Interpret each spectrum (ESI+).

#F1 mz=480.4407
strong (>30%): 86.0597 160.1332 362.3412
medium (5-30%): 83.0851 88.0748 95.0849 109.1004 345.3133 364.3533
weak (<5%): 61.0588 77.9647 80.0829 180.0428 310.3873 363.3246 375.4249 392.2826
Fragments: 362.3412 C24H44NO+, 160.1332 C8H18NO2+, 88.0748 C4H10NO+, 86.0597 C4H8NO+. Ion formula probably C30H58NO3+. Elutes at 1414 s.

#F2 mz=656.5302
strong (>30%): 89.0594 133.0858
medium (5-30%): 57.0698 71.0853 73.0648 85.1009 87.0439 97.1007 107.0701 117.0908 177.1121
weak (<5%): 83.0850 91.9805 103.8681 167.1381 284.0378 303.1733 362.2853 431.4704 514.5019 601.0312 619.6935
Peaks explained: 117.0908 C6H13O2+, 107.0701 C4H11O3+, 87.0439 C4H7O2+, 85.1009 C6H13+, 71.0853 C5H11+, 57.0698 C4H9+. [M+NH4]+ of C34H70O10; a weak lead is CCCCCCCCCCCCCCCCOCCOCCOCCOCCOCCOCCOCCOCCOCCO or something close to it. Class: Organooxygen compounds. Elutes at 1298 s.
Possible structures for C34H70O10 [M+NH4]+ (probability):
0.70 CCCCCCCCCCCCCCCCOCCOCCOCCOCCOCCOCCOCCOCCOCCO
0.30 none of these

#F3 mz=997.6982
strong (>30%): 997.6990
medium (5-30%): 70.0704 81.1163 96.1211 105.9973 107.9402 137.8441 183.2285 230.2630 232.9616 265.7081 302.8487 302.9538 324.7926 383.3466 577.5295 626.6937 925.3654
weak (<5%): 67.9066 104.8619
Ion formula C50H102NaO17+; adduct and structure open. This ion alone may not settle the call. Elutes at 1332 s.

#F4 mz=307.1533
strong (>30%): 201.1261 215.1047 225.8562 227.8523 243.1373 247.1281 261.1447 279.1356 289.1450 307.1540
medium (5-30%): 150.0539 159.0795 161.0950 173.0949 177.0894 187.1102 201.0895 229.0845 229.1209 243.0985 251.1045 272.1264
Precursor loses CH2O2 + H2O to 243.1373, C6H10O4 to 161.0950. Assigned ions: 243.1373 C16H19O2+, 201.1261 C14H17O+. Ion formula C17H23O5+; adduct and structure open. Elutes at 531 s.

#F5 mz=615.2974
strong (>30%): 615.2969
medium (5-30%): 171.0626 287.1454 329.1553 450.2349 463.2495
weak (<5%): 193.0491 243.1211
Likely formula C28H48O13 ([M+Na]+, ion C28H48NaO13+). This ion alone may not settle the call. Elutes at 686 s.

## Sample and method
Source given for the study: environmental samples
MS platform: Q Exactive
Preparation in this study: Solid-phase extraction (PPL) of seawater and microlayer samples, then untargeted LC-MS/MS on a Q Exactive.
Material: dissolved organic matter
Setting: seaspray mesocosm
Extract: solid-phase extraction (PPL)
Study: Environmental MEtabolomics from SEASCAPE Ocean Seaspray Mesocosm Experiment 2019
